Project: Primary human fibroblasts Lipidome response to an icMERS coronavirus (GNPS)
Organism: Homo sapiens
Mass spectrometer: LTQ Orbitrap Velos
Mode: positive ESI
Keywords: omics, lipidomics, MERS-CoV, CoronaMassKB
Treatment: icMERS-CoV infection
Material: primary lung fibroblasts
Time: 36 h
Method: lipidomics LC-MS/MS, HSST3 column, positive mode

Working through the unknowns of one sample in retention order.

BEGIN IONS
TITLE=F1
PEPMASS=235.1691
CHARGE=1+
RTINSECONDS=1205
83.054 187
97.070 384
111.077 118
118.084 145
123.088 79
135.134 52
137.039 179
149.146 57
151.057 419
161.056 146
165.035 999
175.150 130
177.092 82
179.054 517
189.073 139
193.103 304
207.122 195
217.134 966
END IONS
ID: Composition C15H23O2+; not identified further. This scan alone may not settle the call. Some main peaks are unassigned, so the spectrum may be mixed.

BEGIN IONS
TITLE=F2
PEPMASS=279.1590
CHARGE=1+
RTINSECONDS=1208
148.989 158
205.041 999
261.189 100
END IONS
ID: Composition C16H23O4+; not identified further. This scan alone may not settle the call. Some main peaks are unassigned, so the spectrum may be mixed.

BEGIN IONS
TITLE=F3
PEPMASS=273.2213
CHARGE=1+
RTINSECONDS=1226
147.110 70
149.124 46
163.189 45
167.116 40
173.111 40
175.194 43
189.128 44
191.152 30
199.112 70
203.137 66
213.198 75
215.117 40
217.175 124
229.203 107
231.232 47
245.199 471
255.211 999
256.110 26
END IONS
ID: C19H29O+; most likely C19H28O as [M+H]+. No structure assigned. Estimated probability 0.73.
Assigned peaks: 255.211 C19H27+ (H2O lost) | 189.128 C13H17O+ (C6H12 lost)

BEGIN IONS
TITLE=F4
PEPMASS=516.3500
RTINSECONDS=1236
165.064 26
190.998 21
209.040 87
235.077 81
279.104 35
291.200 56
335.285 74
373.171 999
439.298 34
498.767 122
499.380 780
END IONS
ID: Composition C27H50NO8+; not identified further. This scan alone may not settle the call.

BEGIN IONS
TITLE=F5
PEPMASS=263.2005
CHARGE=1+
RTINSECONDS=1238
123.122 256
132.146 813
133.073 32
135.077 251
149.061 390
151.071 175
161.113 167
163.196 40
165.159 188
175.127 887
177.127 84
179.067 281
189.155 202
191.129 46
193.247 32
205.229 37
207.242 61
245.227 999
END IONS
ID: Composition C17H27O2+; not identified further. This scan alone may not settle the call. Some main peaks are unassigned, so the spectrum may be mixed.

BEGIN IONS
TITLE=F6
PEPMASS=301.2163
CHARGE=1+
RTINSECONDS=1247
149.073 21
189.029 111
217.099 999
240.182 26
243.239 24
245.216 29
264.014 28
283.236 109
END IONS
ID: Composition C20H29O2+; not identified further. This scan alone may not settle the call. Some main peaks are unassigned, so the spectrum may be mixed.

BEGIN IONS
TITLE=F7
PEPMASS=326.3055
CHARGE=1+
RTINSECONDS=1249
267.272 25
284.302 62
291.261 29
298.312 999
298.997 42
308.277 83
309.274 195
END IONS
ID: Neutral losses: CO to 298.312. Tentative formulas, best first: C20H40NO2+ 0.51. If right, neutral C20H39NO2, [M+H]+. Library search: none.

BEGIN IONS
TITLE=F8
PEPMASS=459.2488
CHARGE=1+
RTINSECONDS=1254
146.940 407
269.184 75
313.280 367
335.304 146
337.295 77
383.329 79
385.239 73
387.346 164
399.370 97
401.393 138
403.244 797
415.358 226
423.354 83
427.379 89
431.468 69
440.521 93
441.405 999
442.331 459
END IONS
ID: Tentative composition C21H41NaO7P+. This scan alone may not settle the call.

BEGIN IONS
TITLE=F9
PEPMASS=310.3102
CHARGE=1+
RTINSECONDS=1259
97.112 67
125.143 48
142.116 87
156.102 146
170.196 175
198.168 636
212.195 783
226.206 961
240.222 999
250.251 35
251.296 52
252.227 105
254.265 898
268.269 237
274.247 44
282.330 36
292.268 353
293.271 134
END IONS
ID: Tentative composition C20H40NO+. This scan alone may not settle the call. Some main peaks are unassigned, so the spectrum may be mixed.

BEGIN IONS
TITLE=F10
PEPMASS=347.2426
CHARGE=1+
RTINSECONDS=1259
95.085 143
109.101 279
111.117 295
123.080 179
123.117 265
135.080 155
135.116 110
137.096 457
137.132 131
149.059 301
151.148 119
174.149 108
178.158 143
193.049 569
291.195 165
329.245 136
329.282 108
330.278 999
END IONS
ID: By mass alone: 151.148 C11H19+, 137.132 C10H17+, 135.116 C10H15+, 123.117 C9H15+, 111.117 C8H15+, 109.101 C8H13+, 95.085 C7H11+. No confident formula. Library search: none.

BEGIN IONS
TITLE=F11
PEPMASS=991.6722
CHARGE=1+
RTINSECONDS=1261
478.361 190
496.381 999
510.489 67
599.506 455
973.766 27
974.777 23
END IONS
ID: Composition C48H101N2O14P2+; not identified further. This scan alone may not settle the call. Estimated probability 0.97.
Assigned peaks: 510.489 C32H64NO3+

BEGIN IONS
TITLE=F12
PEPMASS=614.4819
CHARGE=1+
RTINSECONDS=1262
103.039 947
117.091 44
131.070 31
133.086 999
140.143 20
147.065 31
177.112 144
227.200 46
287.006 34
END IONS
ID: Tentative composition C31H68NO10+. Estimated probability 0.59.
Assigned peaks: 227.200 C14H27O2+ | 177.112 C8H17O4+ | 133.086 C6H13O3+ | 117.091 C6H13O2+ | 103.039 C4H7O3+
Candidates for C31H64O10 [M+NH4]+, with the chance of each: CCCCCCCCCCCCCOCCOCCOCCOCCOCCOCCOCCOCCOCCO (24%) | not listed (76%)

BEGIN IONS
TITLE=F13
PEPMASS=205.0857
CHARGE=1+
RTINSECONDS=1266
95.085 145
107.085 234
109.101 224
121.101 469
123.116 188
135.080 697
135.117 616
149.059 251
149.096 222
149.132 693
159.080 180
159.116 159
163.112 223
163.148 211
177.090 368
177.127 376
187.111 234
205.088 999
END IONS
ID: Composition C12H13O3+; not identified further.

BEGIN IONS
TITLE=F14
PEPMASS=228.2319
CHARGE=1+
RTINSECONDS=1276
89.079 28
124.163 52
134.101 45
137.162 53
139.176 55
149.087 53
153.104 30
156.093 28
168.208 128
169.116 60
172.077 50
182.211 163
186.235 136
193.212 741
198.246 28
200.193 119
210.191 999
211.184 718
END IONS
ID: Tentative composition C14H30NO+. Some main peaks are unassigned, so the spectrum may be mixed.

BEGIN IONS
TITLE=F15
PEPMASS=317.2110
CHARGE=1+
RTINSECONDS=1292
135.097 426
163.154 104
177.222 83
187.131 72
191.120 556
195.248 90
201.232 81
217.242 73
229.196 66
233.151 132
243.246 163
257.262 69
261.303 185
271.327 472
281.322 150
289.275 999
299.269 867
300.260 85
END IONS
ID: Composition C20H29O3+; not identified further. This scan alone may not settle the call.

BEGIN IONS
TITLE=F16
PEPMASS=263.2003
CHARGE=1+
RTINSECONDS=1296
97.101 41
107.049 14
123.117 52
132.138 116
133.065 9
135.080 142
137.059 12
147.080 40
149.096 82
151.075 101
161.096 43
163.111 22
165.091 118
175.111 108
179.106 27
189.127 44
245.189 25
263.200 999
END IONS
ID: C17H27O2+; most likely C17H26O2 as [M+H]+. No structure assigned. Estimated probability 0.76.
Assigned peaks: 263.200 C17H27O2+ (precursor) | 245.189 C17H25O+ (H2O lost) | 189.127 C13H17O+ (C4H10O lost) | 179.106 C11H15O2+ (C6H12 lost) | 175.111 C12H15O+ (C5H12O lost) | 165.091 C10H13O2+ (C7H14 lost) | 163.111 C11H15O+ | 161.096 C11H13O+ | 151.075 C9H11O2+ | 149.096 C10H13O+ | 147.080 C10H11O+ | 137.059 C8H9O2+ | 135.080 C9H11O+ | 133.065 C9H9O+ | 123.117 C9H15+ | 107.049 C7H7O+ | 97.101 C7H13+

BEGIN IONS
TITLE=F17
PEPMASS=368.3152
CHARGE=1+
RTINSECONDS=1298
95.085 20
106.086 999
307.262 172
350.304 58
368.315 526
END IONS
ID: A weak lead: FA 18:2 amide of diethanolamine, C22H41NO3, [M+H]+. Estimated probability 0.55.
Assigned peaks: 368.315 C22H42NO3+ (precursor) | 350.304 C22H40NO2+ (H2O lost) | 307.262 C20H35O2+ (C2H7NO lost) | 106.086 C4H12NO2+

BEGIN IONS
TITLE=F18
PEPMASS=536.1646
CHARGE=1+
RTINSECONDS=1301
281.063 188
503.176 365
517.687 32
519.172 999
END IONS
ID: Reads as siloxane background ion. This scan alone may not settle the call. Estimated probability 0.93.

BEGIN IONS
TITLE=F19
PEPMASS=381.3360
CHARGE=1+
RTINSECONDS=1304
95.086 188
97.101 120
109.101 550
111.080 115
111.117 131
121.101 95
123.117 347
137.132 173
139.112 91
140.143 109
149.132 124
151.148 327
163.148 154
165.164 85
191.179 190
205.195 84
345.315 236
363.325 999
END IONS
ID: C24H45O3+; most likely C24H44O3 as [M+H]+. No structure assigned. Estimated probability 0.81.
Assigned peaks: 363.325 C24H43O2+ (H2O lost) | 345.315 C24H41O+ (2 H2O lost) | 205.195 C15H25+ | 191.179 C14H23+ | 165.164 C12H21+ | 163.148 C12H19+ | 151.148 C11H19+ | 149.132 C11H17+ | 139.112 C9H15O+ | 137.132 C10H17+ | 123.117 C9H15+ | 121.101 C9H13+ | 111.117 C8H15+ | 111.080 C7H11O+ | 109.101 C8H13+ | 97.101 C7H13+ | 95.086 C7H11+

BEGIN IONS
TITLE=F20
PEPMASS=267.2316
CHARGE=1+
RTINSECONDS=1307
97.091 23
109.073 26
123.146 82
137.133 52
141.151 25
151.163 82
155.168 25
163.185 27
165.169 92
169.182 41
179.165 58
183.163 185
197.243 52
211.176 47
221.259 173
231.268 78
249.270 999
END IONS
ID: Composition C17H31O2+; not identified further. This scan alone may not settle the call. Some main peaks are unassigned, so the spectrum may be mixed.

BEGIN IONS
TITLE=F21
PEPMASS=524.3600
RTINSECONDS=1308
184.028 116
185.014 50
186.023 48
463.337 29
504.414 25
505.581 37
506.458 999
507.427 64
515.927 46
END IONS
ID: Tentative composition C26H53NO7P+. The selected precursor is its M+2 isotope peak.

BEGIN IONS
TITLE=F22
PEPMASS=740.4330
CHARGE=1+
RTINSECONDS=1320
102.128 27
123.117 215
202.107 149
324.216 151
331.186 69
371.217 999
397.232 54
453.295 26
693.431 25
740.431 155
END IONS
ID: By mass alone: 123.117 C9H15+. Tentative formulas, best first: C40H63NNaO10+ 0.19. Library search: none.

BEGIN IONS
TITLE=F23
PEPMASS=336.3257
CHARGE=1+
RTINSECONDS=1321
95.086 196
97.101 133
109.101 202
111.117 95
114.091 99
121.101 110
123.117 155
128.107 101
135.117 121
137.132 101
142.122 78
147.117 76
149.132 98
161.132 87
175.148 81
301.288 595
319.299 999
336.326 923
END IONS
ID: Composition C22H42NO+; not identified further. Estimated probability 0.99.
Assigned peaks: 336.326 C22H42NO+ (precursor) | 319.299 C22H39O+ (NH3 lost) | 301.288 C22H37+ (H2O + NH3 lost) | 175.148 C13H19+ | 161.132 C12H17+ | 149.132 C11H17+ | 147.117 C11H15+ | 142.122 C8H16NO+ | 137.132 C10H17+ | 135.117 C10H15+ | 128.107 C7H14NO+ | 123.117 C9H15+ | 121.101 C9H13+ | 114.091 C6H12NO+ | 111.117 C8H15+ | 109.101 C8H13+ | 97.101 C7H13+ | 95.086 C7H11+

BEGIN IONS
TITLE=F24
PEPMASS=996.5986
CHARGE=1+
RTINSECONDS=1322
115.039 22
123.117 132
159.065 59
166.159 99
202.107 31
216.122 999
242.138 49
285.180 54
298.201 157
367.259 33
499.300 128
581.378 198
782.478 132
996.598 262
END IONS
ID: By mass alone: 166.159 C11H20N+, 123.117 C9H15+. No confident formula. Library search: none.

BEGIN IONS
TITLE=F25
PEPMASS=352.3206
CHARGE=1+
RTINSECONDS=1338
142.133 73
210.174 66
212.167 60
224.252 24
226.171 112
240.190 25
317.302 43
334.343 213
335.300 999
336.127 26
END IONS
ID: Composition C22H42NO2+; not identified further. This scan alone may not settle the call. Some main peaks are unassigned, so the spectrum may be mixed.
